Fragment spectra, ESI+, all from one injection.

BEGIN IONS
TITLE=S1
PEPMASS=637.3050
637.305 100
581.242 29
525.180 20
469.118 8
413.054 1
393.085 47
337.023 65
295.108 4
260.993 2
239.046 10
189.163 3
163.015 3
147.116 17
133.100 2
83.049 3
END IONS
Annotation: Losses from the precursor: C4H8 to 581.242. [M+H]+ of C33H50O8P2; best candidate, uncertain: CC(C)(C)c1ccc(OP2(=O)OCC3(CO2)COP(=O)(Oc2ccc(C(C)(C)C)cc2C(C)(C)C)OC3)c(C(C)(C)C)c1. A better scan would help confirm this. Retention 15.7 min.
Structure candidates for C33H50O8P2 [M+H]+, most likely first: CC(C)(C)c1ccc(OP2(=O)OCC3(CO2)COP(=O)(Oc2ccc(C(C)(C)C)cc2C(C)(C)C)OC3)c(C(C)(C)C)c1: 60% | something else: 40%

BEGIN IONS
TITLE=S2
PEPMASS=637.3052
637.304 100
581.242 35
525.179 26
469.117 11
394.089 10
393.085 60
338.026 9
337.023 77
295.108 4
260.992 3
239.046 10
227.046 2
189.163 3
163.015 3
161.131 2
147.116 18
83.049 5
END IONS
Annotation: Losses from the precursor: C4H8 to 581.242. [M+H]+ of C33H50O8P2; best candidate, uncertain: CC(C)(C)c1ccc(OP2(=O)OCC3(CO2)COP(=O)(Oc2ccc(C(C)(C)C)cc2C(C)(C)C)OC3)c(C(C)(C)C)c1. A better scan would help confirm this. Retention 15.7 min.
Structure candidates for C33H50O8P2 [M+H]+, most likely first: CC(C)(C)c1ccc(OP2(=O)OCC3(CO2)COP(=O)(Oc2ccc(C(C)(C)C)cc2C(C)(C)C)OC3)c(C(C)(C)C)c1: 58% | something else: 42%

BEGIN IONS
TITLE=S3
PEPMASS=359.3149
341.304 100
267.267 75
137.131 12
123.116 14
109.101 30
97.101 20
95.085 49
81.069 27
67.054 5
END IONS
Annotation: Losses from the precursor: H2O to 341.304. Likely the lipid MG 18:0 (C21H42O4, [M+H]+). Retention 16.0 min.

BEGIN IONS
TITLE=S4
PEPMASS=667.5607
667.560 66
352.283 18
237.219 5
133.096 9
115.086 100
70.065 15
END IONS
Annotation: Fragments: 352.283 C21H38NO3+, 237.219 C16H29O+, 133.096 C5H13N2O2+, 115.086 C5H11N2O+, 70.065 C4H8N+. Tentative composition C39H75N2O6+. Class: Carboxylic acids and derivatives. Retention 20.9 min.

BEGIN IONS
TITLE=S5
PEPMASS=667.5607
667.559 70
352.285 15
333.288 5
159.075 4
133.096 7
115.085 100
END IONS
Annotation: Tentative composition C39H75N2O6+. Class: Carboxylic acids and derivatives. Retention 21.1 min.

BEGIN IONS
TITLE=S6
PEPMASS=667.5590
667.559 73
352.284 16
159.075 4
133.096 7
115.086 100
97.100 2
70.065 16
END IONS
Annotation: Peaks explained: 352.284 C21H38NO3+, 159.075 C6H11N2O3+, 133.096 C5H13N2O2+, 115.086 C5H11N2O+, 70.065 C4H8N+. Tentative composition C39H75N2O6+. Class: Carboxylic acids and derivatives. Retention 21.2 min.

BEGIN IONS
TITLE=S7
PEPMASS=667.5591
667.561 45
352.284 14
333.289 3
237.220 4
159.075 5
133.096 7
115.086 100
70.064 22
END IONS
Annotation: Tentative composition C39H75N2O6+. Class: Carboxylic acids and derivatives. Retention 21.4 min.

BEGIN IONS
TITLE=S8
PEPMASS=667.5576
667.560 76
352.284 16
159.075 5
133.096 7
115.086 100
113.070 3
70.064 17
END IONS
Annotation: Fragments: 352.284 C21H38NO3+, 133.096 C5H13N2O2+, 115.086 C5H11N2O+, 70.064 C4H8N+. Tentative composition C39H75N2O6+. Class: Carboxylic acids and derivatives. Retention 21.4 min.

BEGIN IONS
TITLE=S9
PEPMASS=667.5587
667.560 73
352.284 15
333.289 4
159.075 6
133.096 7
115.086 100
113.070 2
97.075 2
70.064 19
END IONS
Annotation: Tentative composition C39H75N2O6+. Class: Carboxylic acids and derivatives. Retention 21.5 min.

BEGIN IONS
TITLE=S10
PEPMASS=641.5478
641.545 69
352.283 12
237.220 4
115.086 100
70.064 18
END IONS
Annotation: Fragment formulas: 352.283 C21H38NO3+, 115.086 C5H11N2O+, 70.064 C4H8N+. C37H73N2O6+; most likely C37H72N2O6 as [M+H]+. No structure assigned. Class: Carboxylic acids and derivatives. Retention 21.6 min.

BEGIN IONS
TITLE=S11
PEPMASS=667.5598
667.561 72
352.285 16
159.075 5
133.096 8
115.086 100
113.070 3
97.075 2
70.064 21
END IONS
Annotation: Tentative composition C39H75N2O6+. Class: Carboxylic acids and derivatives. Retention 21.7 min.

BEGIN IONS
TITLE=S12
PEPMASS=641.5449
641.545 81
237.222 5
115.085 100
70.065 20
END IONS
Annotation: Tentative composition C37H73N2O6+. Class: Carboxylic acids and derivatives. A better scan would help confirm this. Retention 21.7 min.

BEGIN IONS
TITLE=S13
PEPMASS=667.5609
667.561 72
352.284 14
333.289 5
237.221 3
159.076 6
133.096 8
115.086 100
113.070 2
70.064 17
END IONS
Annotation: Tentative composition C39H75N2O6+. Class: Carboxylic acids and derivatives. A better scan would help confirm this. Retention 21.7 min.

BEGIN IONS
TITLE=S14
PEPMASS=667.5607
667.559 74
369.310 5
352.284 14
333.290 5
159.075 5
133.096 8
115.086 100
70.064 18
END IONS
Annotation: C39H75N2O6+; most likely C39H74N2O6 as [M+H]+. No structure assigned. Class: Carboxylic acids and derivatives. Retention 21.7 min.
Structure candidates for C39H74N2O6 [M+H]+, most likely first: CCCCCCC=CCCCCCCCC(O)CC(=O)OC(CCCCCCCCCCCCC)CC(=O)NC(CCCN)C(=O)O (in silico): 11% | something else: 89%

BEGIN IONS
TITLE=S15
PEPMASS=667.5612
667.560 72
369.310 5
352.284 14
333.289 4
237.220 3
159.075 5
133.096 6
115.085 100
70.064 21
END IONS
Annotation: Assigned ions: 352.284 C21H38NO3+, 115.085 C5H11N2O+, 70.064 C4H8N+. C39H75N2O6+; most likely C39H74N2O6 as [M+H]+. No structure assigned. Class: Carboxylic acids and derivatives. Retention 21.9 min.
Structure candidates for C39H74N2O6 [M+H]+, most likely first: CCCCCCC=CCCCCCCCC(O)CC(=O)OC(CCCCCCCCCCCCC)CC(=O)NC(CCCN)C(=O)O (in silico): 11% | something else: 89%

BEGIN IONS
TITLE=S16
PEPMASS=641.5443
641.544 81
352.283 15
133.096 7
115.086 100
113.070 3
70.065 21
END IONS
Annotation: C37H73N2O6+; most likely C37H72N2O6 as [M+H]+. No structure assigned. Class: Carboxylic acids and derivatives. Retention 21.9 min.

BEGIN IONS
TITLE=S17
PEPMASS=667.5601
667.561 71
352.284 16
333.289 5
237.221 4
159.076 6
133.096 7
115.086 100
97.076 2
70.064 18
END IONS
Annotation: Tentative composition C39H75N2O6+. Class: Carboxylic acids and derivatives. A better scan would help confirm this. Retention 21.9 min.

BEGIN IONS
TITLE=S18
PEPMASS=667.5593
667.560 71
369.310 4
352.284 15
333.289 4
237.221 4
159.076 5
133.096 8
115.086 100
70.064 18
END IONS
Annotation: C39H75N2O6+; most likely C39H74N2O6 as [M+H]+. No structure assigned. Class: Carboxylic acids and derivatives. Retention 21.9 min.
Structure candidates for C39H74N2O6 [M+H]+, most likely first: CCCCCCC=CCCCCCCCC(O)CC(=O)OC(CCCCCCCCCCCCC)CC(=O)NC(CCCN)C(=O)O (in silico): 11% | something else: 89%

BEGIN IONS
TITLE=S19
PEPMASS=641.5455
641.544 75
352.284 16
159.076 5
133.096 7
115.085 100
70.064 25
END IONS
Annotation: C37H73N2O6+; most likely C37H72N2O6 as [M+H]+. No structure assigned. Class: Carboxylic acids and derivatives. Retention 22.1 min.

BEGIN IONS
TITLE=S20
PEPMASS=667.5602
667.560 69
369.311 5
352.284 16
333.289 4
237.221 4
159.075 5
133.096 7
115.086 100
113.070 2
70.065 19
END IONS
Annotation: Assigned ions: 369.311 C21H41N2O3+, 352.284 C21H38NO3+, 159.075 C6H11N2O3+, 133.096 C5H13N2O2+, 115.086 C5H11N2O+, 70.065 C4H8N+. C39H75N2O6+; most likely C39H74N2O6 as [M+H]+. No structure assigned. Class: Carboxylic acids and derivatives. Retention 22.2 min.
Structure candidates for C39H74N2O6 [M+H]+, most likely first: CCCCCCC=CCCCCCCCC(O)CC(=O)OC(CCCCCCCCCCCCC)CC(=O)NC(CCCN)C(=O)O (in silico): 11% | something else: 89%

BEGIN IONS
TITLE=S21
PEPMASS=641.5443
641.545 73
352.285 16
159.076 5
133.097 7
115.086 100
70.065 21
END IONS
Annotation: C37H73N2O6+; most likely C37H72N2O6 as [M+H]+. No structure assigned. Class: Carboxylic acids and derivatives. Retention 22.2 min.

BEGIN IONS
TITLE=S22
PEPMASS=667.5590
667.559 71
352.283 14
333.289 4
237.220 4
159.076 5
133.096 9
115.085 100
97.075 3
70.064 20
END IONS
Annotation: Tentative composition C39H75N2O6+. Class: Carboxylic acids and derivatives. Retention 22.2 min.

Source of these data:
Species: Burkholderia cenocepacia
Acquired on: impact II
Study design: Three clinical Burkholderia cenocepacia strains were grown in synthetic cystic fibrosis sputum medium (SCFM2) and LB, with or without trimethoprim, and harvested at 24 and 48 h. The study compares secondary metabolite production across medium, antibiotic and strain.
Extract: ethyl acetate liquid-liquid
Time: 24 h
Medium: LB
Strain: C5424
Dose: 30 uM
Dataset: Burkholderia trimethoprim SCFM2vsLB
Keywords: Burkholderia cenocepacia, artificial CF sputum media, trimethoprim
